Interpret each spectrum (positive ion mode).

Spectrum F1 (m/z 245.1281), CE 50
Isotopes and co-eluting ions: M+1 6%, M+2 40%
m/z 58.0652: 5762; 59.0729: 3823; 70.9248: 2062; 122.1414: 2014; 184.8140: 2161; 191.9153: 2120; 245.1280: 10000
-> Ion formula C14H17N2O2+; adduct and structure open. This scan alone may not settle the call. Estimated probability 0.97. Elutes at 179 s.
Peak assignments: 245.1280 = C14H17N2O2+ precursor | 58.0652 = C3H8N+ (loss of C11H9NO2)

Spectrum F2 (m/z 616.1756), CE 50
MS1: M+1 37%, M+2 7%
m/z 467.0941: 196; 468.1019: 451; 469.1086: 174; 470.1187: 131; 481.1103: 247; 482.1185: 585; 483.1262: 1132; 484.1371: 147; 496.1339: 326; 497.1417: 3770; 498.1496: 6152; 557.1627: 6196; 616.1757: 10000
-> Tentative formulas, best first: C24H36NNaO14P+ 0.35. Elutes at 179 s.

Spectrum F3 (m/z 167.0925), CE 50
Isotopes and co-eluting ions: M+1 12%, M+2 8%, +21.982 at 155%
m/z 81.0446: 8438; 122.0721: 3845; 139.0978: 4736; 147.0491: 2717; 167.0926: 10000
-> [M+H]+ of C7H10N4O; best candidate, uncertain: 4-amino-5-formamidomethyl-2-methylpyrimidine, Cc1ncc(CNC=O)c(N)n1. Estimated probability 0.64. Elutes at 179 s.
Peak assignments: 167.0926 = C7H11N4O+ precursor | 139.0978 = C6H11N4+ (loss of CO) | 122.0721 = C6H8N3+ (loss of CH3NO) | 81.0446 = C4H5N2+ (loss of C3H6N2O)
Ranked candidates for C7H10N4O [M+H]+: 4-amino-5-formamidomethyl-2-methylpyrimidine, Cc1ncc(CNC=O)c(N)n1 64% | none of these 36%

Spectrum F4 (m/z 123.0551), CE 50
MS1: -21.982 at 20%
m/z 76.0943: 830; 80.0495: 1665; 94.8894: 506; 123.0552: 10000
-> Likely formula C6H6N2O ([M+H]+, ion C6H7N2O+). Estimated probability 0.87. Elutes at 180 s.
Peak assignments: 123.0552 = C6H7N2O+ precursor | 80.0495 = C5H6N+ (loss of HNCO)
Ranked candidates for C6H6N2O [M+H]+: Nicotinamide, NC(=O)c1cccnc1 43% | Isonicotinamide, NC(=O)c1ccncc1 10% | 4H-pyrrolo[1,2-e][1,2,5]oxadiazine, C1=NOc2cccn2C1 7% | none of these 40%

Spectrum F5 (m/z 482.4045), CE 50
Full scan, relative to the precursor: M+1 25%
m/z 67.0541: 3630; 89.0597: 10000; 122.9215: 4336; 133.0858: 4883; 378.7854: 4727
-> Likely formula C25H52O7 ([M+NH4]+, ion C25H56NO7+). This scan alone may not settle the call. Estimated probability 0.83. Elutes at 180 s.
Peak assignments: 67.0541 = C5H7+
Ranked candidates for C25H52O7 [M+NH4]+: CCCCCCCCCCCCCOCCOCCOCCOCCOCCOCCO 23% | CC(C)CCCCCCCCCCOCCOCCOCCOCCOCCOCCO 4% | none of these 73%

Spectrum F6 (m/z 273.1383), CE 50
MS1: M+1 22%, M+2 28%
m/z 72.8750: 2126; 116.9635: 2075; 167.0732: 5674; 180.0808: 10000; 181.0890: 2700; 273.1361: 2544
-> Best ion formula, uncertain: C19H17N2+. Estimated probability 0.71. Elutes at 180 s.
Peak assignments: 273.1361 = C19H17N2+ precursor | 181.0890 = C13H11N+• | 180.0808 = C13H10N+ (loss of C6H7N) | 167.0732 = C12H9N+•
Ranked candidates for C19H16N2 [M+H]+: N,N'-diphenylbenzenecarboximidamide, c1ccc(N=C(Nc2ccccc2)c2ccccc2)cc1 9% | N-(benzhydrylideneamino)aniline, c1ccc(NN=C(c2ccccc2)c2ccccc2)cc1 3% | none of these 88%

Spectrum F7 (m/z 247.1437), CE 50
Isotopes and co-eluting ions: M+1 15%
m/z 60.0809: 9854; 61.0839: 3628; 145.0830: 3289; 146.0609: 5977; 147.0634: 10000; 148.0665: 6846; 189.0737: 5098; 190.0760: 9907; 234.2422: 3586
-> Ion formula C14H19N2O2+; adduct and structure open. This scan alone may not settle the call. Much of the strong signal is not assigned to this ion. Elutes at 180 s.

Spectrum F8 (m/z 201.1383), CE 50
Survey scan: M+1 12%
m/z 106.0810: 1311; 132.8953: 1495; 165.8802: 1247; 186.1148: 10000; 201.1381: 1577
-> Likely formula C13H16N2 ([M+H]+, ion C13H17N2+). Estimated probability 0.79. Elutes at 181 s.
Peak assignments: 201.1381 = C13H17N2+ precursor | 186.1148 = C12H14N2+•

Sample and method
Mass spectrometer: Thermo Orbitrap Exploris 240
Run type: pooled QC
Sample: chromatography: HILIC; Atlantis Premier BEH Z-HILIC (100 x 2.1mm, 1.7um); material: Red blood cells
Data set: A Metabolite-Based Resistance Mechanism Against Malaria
